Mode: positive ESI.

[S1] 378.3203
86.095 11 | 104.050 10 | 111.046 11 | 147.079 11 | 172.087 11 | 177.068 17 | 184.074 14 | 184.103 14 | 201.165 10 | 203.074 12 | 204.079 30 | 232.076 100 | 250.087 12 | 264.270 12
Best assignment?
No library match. Formula: undetermined. Low-mass fragments fit 104.050 C7H6N+. tR 8.6 min.

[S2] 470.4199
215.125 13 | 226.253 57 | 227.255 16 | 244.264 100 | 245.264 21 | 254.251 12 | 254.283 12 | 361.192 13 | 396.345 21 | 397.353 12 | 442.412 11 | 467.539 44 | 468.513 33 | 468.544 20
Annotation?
Best ion formula, uncertain: C28H56NO4+. Estimated probability 0.88. tR 9.8 min.
Assigned peaks: 396.345 C24H46NO3+ (C4H10O lost); 254.283 C17H36N+; 244.264 C15H34NO+; 226.253 C15H32N+

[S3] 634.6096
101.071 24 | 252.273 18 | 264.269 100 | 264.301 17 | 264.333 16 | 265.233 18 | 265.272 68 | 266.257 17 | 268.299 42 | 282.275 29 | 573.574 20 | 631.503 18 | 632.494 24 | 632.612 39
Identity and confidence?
Best ion formula, uncertain: C41H80NO3+. This scan alone may not settle the call. Much of the strong signal is not assigned to this ion. tR 12.5 min.

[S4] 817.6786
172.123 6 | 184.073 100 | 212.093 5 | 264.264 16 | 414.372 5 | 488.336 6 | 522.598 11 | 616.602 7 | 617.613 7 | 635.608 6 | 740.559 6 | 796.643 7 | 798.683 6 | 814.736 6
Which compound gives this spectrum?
Likely the lipid PC O-38:2 (C46H90NO7P, [M+NH4]+). Estimated probability 0.75. tR 12.8 min.
Assigned peaks: 616.602 C41H78NO2+; 522.598 C36H76N+; 414.372 C28H48NO+; 212.093 C10H14NO4+; 184.073 C5H15NO4P+

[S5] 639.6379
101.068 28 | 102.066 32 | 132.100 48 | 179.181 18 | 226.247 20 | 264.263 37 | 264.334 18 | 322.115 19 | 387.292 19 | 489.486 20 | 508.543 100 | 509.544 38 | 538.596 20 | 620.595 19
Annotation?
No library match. Formula: undetermined. tR 13.1 min.

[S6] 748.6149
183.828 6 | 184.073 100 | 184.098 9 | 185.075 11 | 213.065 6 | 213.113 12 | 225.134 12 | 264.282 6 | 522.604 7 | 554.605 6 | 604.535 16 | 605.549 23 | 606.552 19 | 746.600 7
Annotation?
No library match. Formula: undetermined. tR 13.3 min.

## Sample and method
Source given for the study: Pseudomonas aeruginosa group
Acquired on: maXis
Sample metadata: health: cystic fibrosis; material: sputum culture in artificial CF medium; setting: pH 5
Data set: WinCF pH Experiments
